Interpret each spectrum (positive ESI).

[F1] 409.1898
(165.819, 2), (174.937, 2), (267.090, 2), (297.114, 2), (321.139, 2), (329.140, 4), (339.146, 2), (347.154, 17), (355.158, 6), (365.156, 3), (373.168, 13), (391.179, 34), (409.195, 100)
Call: Likely metal adduct ion. Retention time: 9.7 min. Collision energy 32.

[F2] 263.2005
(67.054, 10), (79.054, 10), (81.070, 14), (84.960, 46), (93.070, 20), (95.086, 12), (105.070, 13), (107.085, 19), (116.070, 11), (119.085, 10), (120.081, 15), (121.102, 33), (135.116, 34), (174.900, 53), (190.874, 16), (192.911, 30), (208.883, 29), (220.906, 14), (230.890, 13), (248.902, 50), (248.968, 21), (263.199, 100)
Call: Small ions: 121.102 C9H13+, 119.085 C9H11+, 107.085 C8H11+, 105.070 C8H9+, 95.086 C7H11+, 93.070 C7H9+, 81.070 C6H9+, 79.054 C6H7+, 67.054 C5H7+. Retention time: 9.7 min. Collision energy 32.

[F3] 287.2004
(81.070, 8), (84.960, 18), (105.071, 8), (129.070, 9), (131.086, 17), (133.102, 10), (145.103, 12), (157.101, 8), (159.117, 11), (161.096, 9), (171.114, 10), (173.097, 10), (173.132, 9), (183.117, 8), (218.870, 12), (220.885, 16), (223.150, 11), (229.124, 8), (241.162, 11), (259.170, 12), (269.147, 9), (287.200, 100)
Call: Best ion formula, uncertain: C19H27O2+. Retention time: 9.7 min. Collision energy 32.
Fragment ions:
- 81.070: C6H9+
- 105.071: C8H9+ (C11H18O2 lost)
- 129.070: C10H9+ (C9H18O2 lost)
- 131.086: C10H11+ (C9H16O2 lost)
- 133.102: C10H13+ (C9H14O2 lost)
- 157.101: C12H13+ (C7H14O2 lost)
- 159.117: C12H15+ (C7H12O2 lost)
- 161.096: C11H13O+ (C8H14O lost)
- 173.097: C12H13O+ (C7H14O lost)
- 173.132: C13H17+ (C6H10O2 lost)
- 183.117: C14H15+ (C5H12O2 lost)
- 259.170: C17H23O2+ (C2H4 lost)
- 287.200: C19H27O2+ precursor

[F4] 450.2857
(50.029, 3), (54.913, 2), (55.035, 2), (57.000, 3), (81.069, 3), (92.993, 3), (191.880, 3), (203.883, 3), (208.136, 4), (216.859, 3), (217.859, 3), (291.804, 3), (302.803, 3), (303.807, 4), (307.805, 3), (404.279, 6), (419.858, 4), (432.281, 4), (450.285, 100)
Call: Best ion formula, uncertain: C25H40NO6+. Retention time: 9.7 min. Collision energy 32.

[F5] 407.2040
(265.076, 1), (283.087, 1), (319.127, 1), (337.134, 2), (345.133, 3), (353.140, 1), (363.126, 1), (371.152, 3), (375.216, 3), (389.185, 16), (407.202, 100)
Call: Best ion formula, uncertain: C20H32NaO7+. Another ion of the same compound would help confirm this. Retention time: 9.7 min. Collision energy 32.

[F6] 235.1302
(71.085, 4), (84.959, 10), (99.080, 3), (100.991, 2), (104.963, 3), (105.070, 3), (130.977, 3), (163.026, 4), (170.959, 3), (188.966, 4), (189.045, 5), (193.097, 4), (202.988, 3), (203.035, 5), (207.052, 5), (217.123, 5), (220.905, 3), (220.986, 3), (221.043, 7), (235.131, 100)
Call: The ion is C12H20NaO3+. Another ion of the same compound would help confirm this. The spectrum may be mixed. Retention time: 9.7 min. Collision energy 32.

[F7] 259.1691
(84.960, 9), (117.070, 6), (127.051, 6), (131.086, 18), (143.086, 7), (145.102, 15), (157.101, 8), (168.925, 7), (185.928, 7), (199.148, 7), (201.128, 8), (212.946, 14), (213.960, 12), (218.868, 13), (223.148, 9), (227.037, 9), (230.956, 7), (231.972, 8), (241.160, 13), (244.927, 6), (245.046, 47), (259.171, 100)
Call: Small ions: 157.101 C12H13+, 143.086 C11H11+, 131.086 C10H11+, 117.070 C9H9+. The spectrum may be mixed. Retention time: 9.7 min. Collision energy 32.

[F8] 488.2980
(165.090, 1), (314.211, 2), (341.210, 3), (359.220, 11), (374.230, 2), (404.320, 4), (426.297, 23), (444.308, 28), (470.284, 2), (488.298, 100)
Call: Ion C26H43NNaO6+, likely [M+Na]+ of C26H43NO6; structure open. Retention time: 9.7 min. Collision energy 32.
Fragment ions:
- 165.090: C8H14NaO2+
- 314.211: C20H28NO2+ (C6H15NaO4 lost)
- 359.220: C20H32NaO4+ (C6H11NO2 lost)
- 374.230: C20H33NNaO4+ (C6H10O2 lost)
- 426.297: C25H41NNaO3+ (CH2O3 lost)
- 444.308: C25H43NNaO4+ (CO2 lost)
- 488.298: C26H43NNaO6+ precursor

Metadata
Species: Homo sapiens
MS platform: Thermo Q Exactive HF-X Orbitrap
Study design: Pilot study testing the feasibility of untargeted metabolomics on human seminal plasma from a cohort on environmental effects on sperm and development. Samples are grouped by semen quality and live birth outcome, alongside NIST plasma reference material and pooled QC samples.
Clinical group: normal semen quality
Material: seminal plasma
Birth outcome: Not-live birth
Sample metadata: seminal quality: NSQ
Title: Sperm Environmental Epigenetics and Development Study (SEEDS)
